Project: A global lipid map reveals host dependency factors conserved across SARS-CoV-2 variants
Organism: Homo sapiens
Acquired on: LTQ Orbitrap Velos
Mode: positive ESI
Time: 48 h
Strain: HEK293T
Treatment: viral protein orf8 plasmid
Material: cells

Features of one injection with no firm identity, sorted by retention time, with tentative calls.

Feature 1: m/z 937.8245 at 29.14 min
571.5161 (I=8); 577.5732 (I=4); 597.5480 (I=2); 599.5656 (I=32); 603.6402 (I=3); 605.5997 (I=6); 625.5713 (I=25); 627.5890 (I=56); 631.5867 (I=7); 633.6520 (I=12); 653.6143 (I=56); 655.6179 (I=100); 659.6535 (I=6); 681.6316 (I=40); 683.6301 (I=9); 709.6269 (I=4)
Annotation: Composition C59H110NaO6+; not identified further. This scan alone may not settle the call.

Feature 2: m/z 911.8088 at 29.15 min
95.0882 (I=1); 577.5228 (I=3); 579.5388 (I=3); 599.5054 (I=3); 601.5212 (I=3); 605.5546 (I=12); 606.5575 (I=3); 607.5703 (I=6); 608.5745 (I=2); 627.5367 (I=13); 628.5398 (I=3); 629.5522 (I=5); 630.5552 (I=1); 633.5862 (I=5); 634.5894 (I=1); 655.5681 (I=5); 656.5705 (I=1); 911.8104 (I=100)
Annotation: Likely formula C57H108O6 ([M+Na]+, ion C57H108NaO6+).
Peak formulas, by exact mass: 577.5228 = C37H69O4+; 579.5388 = C37H71O4+; 599.5054 = C37H68NaO4+; 605.5546 = C39H73O4+; 607.5703 = C39H75O4+; 627.5367 = C39H72NaO4+; 633.5862 = C41H77O4+; 655.5681 = C41H76NaO4+; 911.8104 = C57H108NaO6+ (precursor)

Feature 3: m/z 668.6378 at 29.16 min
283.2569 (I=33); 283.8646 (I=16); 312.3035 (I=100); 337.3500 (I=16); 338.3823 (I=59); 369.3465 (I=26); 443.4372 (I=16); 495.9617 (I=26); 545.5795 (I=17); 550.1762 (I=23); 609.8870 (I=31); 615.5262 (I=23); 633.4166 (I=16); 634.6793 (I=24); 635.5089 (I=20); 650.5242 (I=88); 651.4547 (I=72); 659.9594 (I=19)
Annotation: Likely the lipid CE 18:1 (C45H78O2, [M+NH4]+).

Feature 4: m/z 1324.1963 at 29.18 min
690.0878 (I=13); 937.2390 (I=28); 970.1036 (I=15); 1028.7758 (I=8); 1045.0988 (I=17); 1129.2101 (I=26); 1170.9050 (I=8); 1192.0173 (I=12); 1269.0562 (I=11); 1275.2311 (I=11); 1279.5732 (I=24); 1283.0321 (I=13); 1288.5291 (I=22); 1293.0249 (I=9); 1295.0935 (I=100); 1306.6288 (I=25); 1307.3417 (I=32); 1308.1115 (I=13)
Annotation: Tentative composition C90H156NaO4+. This ion alone may not settle the call. Much of the strong signal is not assigned to this ion.

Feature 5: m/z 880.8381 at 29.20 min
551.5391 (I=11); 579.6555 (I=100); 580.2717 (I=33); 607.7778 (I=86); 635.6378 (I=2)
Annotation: Tentative composition C55H110NO6+.

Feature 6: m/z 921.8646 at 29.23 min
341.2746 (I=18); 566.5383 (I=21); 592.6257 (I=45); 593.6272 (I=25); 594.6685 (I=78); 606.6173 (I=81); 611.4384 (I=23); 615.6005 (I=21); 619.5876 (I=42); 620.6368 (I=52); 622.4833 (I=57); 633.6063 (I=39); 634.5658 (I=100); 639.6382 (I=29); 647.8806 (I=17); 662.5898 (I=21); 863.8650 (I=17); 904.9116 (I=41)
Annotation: Tentative composition C57H113N2O6+. This ion alone may not settle the call.

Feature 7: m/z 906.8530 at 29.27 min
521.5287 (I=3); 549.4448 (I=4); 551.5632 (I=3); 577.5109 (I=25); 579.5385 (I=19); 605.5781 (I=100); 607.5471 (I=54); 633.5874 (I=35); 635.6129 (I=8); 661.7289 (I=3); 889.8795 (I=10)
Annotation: Composition C57H112NO6+; not identified further. This scan alone may not settle the call.
Peak formulas, by exact mass: 577.5109 = C36H67NO4+•; 579.5385 = C37H71O4+; 633.5874 = C41H77O4+

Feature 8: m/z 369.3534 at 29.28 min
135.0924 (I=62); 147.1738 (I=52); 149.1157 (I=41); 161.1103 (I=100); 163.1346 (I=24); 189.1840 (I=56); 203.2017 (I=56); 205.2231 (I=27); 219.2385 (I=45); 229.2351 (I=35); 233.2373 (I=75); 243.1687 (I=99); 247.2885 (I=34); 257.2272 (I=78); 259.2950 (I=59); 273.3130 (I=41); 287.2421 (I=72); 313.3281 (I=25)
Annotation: Composition C27H45+; not identified further. This scan alone may not settle the call. Much of the strong signal is not assigned to this ion.

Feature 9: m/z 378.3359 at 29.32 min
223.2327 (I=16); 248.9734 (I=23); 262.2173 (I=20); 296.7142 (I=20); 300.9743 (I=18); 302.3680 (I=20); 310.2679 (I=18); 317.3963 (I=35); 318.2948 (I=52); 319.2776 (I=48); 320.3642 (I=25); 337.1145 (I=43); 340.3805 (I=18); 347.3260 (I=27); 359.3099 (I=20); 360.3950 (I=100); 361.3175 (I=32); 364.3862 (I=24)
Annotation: Composition C22H45NNaO2+; not identified further. This ion alone may not settle the call. Much of the strong signal is not assigned to this ion.

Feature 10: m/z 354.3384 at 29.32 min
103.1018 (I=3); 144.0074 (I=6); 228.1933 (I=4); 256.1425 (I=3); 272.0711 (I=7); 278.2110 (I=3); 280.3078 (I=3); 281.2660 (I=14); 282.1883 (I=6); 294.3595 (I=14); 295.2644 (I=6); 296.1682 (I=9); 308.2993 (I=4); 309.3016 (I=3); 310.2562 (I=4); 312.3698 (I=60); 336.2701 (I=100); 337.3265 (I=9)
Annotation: Tentative composition C22H44NO2+. This scan alone may not settle the call. Much of the strong signal is not assigned to this ion.

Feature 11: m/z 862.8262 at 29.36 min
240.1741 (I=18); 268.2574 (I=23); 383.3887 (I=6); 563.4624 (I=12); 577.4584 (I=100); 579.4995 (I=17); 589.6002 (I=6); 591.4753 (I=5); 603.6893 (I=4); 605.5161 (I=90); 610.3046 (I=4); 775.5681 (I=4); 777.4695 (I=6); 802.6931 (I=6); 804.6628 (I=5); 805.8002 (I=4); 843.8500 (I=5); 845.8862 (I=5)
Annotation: Tentative composition C55H108NO5+. This scan alone may not settle the call. Much of the strong signal is not assigned to this ion.

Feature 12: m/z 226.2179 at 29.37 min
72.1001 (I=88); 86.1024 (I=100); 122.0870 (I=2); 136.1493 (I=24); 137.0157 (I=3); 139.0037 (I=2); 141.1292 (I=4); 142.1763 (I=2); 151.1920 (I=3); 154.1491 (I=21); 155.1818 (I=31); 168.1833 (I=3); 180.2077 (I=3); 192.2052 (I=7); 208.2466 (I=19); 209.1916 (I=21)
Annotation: Tentative composition C14H28NO+. This scan alone may not settle the call. Much of the strong signal is not assigned to this ion.

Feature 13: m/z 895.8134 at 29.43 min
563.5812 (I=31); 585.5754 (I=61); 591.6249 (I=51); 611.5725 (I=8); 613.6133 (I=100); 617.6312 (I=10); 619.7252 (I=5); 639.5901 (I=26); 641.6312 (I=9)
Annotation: Tentative composition C57H108NaO5+. This ion alone may not settle the call.

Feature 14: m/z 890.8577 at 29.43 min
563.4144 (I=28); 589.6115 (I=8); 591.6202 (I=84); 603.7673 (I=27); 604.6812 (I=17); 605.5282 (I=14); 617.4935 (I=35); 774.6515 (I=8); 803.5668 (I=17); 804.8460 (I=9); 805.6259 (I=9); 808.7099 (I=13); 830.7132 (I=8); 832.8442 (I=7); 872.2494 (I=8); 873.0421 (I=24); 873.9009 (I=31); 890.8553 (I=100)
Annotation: Tentative composition C57H112NO5+. This scan alone may not settle the call.

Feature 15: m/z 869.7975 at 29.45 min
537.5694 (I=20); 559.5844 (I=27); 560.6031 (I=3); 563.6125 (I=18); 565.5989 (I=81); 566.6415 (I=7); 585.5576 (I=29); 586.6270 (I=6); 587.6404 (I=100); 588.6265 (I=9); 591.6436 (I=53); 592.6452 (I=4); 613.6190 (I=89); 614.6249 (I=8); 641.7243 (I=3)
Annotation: Tentative composition C55H106NaO5+. This ion alone may not settle the call.

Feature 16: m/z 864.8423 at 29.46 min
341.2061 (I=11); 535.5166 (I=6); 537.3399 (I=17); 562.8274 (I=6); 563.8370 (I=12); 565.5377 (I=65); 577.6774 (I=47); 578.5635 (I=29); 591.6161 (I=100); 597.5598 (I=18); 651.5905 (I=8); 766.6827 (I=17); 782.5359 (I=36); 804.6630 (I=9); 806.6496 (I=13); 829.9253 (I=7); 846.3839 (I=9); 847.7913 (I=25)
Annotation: Tentative composition C55H110NO5+.

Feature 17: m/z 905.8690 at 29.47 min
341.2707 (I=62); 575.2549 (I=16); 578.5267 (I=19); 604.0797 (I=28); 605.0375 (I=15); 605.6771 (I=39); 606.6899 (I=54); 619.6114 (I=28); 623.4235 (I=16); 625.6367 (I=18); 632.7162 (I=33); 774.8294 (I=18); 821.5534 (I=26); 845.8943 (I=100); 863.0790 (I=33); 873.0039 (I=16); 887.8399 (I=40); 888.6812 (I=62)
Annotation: Tentative composition C57H113N2O5+. This ion alone may not settle the call.

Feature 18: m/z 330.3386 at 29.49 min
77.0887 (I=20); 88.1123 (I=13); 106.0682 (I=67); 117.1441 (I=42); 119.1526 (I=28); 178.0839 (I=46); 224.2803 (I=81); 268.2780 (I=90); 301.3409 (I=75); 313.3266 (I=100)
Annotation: Tentative composition C20H44NO2+. Much of the strong signal is not assigned to this ion.

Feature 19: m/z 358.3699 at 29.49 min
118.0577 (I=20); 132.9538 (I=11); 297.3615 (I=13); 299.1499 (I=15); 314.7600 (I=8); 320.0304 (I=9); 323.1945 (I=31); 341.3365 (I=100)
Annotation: Tentative composition C22H48NO2+.

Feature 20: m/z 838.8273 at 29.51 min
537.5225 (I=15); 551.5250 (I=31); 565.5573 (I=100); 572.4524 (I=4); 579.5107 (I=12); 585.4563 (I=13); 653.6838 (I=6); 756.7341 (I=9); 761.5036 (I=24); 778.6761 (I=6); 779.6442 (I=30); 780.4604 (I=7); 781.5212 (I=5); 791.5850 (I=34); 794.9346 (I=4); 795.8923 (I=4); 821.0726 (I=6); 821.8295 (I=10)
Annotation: Tentative composition C53H108NO5+.

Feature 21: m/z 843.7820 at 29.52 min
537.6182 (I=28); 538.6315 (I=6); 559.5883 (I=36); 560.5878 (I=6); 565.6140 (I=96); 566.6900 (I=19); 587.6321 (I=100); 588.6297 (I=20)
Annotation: Tentative composition C53H104NaO5+. This ion alone may not settle the call.

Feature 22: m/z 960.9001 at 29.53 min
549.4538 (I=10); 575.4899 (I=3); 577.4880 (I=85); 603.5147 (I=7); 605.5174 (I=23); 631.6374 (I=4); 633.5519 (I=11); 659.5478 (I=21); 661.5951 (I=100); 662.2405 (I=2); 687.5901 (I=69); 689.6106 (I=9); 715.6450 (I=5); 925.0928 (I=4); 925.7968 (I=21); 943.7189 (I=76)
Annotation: Composition C61H118NO6+; not identified further. This scan alone may not settle the call.

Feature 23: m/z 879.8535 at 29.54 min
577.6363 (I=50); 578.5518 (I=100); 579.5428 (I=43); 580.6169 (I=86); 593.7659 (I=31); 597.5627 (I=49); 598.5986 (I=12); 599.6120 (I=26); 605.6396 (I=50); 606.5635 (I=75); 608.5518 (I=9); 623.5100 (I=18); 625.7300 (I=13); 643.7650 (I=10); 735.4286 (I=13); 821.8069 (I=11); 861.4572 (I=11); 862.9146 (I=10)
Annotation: Tentative composition C55H111N2O5+.

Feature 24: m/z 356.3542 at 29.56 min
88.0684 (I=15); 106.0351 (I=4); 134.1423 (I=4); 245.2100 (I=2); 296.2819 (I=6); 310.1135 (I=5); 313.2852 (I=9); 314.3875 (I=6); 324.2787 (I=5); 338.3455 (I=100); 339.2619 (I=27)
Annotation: Composition C22H46NO2+; not identified further. This scan alone may not settle the call.

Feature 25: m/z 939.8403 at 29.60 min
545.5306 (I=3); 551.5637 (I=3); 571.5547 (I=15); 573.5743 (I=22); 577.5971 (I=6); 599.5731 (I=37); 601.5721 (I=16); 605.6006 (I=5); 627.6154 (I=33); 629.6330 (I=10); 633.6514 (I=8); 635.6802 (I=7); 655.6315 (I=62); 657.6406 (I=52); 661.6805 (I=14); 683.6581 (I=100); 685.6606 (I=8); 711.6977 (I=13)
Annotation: Tentative composition C61H111O6+. This scan alone may not settle the call.
